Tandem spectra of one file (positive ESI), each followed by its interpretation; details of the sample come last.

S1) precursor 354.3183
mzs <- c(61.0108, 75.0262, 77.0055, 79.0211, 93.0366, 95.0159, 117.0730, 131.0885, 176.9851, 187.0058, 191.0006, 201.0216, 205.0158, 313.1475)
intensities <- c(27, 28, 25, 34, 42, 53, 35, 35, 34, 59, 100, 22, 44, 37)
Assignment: Formula: undetermined. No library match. RT 7.6 min.

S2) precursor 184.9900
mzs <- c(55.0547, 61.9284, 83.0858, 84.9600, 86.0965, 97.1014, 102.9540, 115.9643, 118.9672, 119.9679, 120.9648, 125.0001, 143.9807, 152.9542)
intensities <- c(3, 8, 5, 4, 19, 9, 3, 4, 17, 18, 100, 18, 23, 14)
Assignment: Likely inorganic or metal-containing ion. (p = 0.80). RT 7.5 min.

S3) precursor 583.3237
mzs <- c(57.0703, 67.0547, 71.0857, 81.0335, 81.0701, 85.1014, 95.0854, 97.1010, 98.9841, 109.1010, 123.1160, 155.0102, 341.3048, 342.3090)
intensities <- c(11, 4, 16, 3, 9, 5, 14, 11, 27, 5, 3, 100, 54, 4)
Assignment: Probably LPI 18:0, C27H53O12P, as [M+H-H2O]+. (p = 0.82). RT 7.6 min.
Peaks:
  57.0703 = C4H9+
  71.0857 = C5H11+
  81.0701 = C6H9+
  85.1014 = C6H13+
  95.0854 = C7H11+
  97.1010 = C7H13+
  98.9841 = H4O4P+
  109.1010 = C8H13+
  155.0102 = C3H8O5P+
  341.3048 = C21H41O3+

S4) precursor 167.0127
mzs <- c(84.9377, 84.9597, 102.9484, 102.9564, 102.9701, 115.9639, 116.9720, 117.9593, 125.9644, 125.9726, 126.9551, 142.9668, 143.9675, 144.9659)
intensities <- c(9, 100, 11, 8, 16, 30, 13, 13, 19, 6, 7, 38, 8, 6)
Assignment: Likely inorganic or metal-containing ion. (p = 0.80). RT 7.6 min.

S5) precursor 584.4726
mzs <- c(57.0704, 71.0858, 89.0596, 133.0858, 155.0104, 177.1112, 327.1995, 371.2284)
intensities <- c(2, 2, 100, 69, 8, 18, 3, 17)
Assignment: [M+NH4]+ of C30H62O9; a weak lead is CCCCCCCCCCCCCCOCCOCCOCCOCCOCCOCCOCCOCCO or something close to it. Likely class: Organooxygen compounds. (p = 0.60). RT 7.7 min.
Peaks:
  89.0596 = C4H9O2+
  133.0858 = C6H13O3+
  177.1112 = C8H17O4+
  371.2284 = C16H35O9+
Candidates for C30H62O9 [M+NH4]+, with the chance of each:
  CCCCCCCCCCCCCCOCCOCCOCCOCCOCCOCCOCCOCCO (60%)
  not listed (40%)

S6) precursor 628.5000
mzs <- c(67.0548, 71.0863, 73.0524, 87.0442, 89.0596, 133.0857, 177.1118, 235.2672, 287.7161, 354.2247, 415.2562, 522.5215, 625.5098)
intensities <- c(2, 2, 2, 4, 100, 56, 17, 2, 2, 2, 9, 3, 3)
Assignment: [M+NH4]+ of C32H66O10; a weak lead is CCCCCCCCCCCCCCOCCOCCOCCOCCOCCOCCOCCOCCOCCO or something close to it. Likely class: Organooxygen compounds. (p = 0.66). RT 7.7 min.
Peaks:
  87.0442 = C4H7O2+
  89.0596 = C4H9O2+
  133.0857 = C6H13O3+
  177.1118 = C8H17O4+
Candidates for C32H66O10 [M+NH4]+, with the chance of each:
  CCCCCCCCCCCCCCOCCOCCOCCOCCOCCOCCOCCOCCOCCO (66%)
  not listed (34%)

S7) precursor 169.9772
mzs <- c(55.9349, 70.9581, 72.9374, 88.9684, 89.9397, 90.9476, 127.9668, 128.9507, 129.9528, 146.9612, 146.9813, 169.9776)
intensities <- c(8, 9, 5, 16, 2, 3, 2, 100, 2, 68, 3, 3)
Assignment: Likely inorganic or metal-containing ion. (p = 0.80). RT 7.5 min.

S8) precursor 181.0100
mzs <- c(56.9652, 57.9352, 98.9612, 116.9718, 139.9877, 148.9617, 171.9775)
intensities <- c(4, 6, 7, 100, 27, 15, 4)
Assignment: Likely inorganic or metal-containing ion. (p = 0.80). RT 7.6 min.

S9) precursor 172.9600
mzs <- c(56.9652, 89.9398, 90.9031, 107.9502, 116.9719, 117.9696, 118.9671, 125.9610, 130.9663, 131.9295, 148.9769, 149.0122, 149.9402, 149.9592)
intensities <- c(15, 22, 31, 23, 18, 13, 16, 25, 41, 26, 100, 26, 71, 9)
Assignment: Likely inorganic or metal-containing ion. (p = 0.80). RT 7.7 min.

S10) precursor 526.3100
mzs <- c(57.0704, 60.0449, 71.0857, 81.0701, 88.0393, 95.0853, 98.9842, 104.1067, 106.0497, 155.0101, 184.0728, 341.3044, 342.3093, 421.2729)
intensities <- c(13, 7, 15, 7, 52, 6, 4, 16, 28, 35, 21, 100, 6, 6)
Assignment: Fragments with one fitting formula: 106.0497 C3H8NO3+, 104.1067 C5H14NO+, 95.0853 C7H11+, 88.0393 C3H6NO2+, 81.0701 C6H9+, 71.0857 C5H11+, 60.0449 C2H6NO+, 57.0704 C4H9+. Possible markers: 104.1067 (choline). Formula: undetermined. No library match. RT 7.7 min.

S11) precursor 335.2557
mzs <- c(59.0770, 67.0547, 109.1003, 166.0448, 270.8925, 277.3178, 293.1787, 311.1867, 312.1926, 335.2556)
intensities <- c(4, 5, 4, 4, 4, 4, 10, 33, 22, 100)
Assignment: Composition C19H36NaO3+; not identified further. This ion alone may not settle the call. RT 7.6 min.

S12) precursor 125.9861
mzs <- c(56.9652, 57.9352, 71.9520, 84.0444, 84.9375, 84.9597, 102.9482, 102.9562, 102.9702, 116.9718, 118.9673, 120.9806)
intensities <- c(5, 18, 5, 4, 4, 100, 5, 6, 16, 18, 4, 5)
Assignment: Likely inorganic or metal-containing ion. (p = 0.80). RT 7.6 min.

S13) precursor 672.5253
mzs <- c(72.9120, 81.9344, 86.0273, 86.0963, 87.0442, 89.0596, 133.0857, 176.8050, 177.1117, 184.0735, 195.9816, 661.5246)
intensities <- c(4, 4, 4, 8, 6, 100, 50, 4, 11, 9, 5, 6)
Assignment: Likely formula C34H70O11 ([M+NH4]+, ion C34H74NO11+). Likely class: Organooxygen compounds. (p = 0.88). RT 7.6 min.
Peaks:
  87.0442 = C4H7O2+
  89.0596 = C4H9O2+
  133.0857 = C6H13O3+
  177.1117 = C8H17O4+
Candidates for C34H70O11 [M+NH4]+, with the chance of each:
  CCCCCCCCCCCCCCOCCOCCOCCOCCOCCOCCOCCOCCOCCOCCO (28%)
  CCCCCCCCCCCCC(C)OCCOCCOCCOCCOCCOCCOCCOCCOCCOCCO (in silico) (5%)
  not listed (67%)

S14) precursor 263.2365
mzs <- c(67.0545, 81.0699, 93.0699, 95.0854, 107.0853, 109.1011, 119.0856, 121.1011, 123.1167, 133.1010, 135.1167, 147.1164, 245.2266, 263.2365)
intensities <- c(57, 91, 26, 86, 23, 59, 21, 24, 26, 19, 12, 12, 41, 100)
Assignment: Composition C18H31O+; not identified further. Likely class: Fatty Acyls. (p = 1.00). RT 7.7 min.
Peaks:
  67.0545 = C5H7+
  81.0699 = C6H9+
  93.0699 = C7H9+
  95.0854 = C7H11+
  107.0853 = C8H11+
  109.1011 = C8H13+
  119.0856 = C9H11+
  121.1011 = C9H13+
  123.1167 = C9H15+
  133.1010 = C10H13+
  135.1167 = C10H15+
  147.1164 = C11H15+
  245.2266 = C18H29+
  263.2365 = precursor

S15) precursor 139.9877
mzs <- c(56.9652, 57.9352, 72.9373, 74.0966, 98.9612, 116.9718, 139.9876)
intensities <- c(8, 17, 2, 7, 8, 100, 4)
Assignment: Likely inorganic or metal-containing ion. A better scan would help confirm this. (p = 0.78). RT 7.7 min.

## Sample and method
Source: Mus musculus
Acquired on: Q Exactive
Preparation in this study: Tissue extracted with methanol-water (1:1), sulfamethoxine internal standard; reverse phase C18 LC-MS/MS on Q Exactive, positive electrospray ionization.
Material: ovary
Method: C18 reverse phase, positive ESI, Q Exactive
Sex: female
Extract: methanol-water (1:1)
Dataset: ABX 3D Mouse Plates 17-21
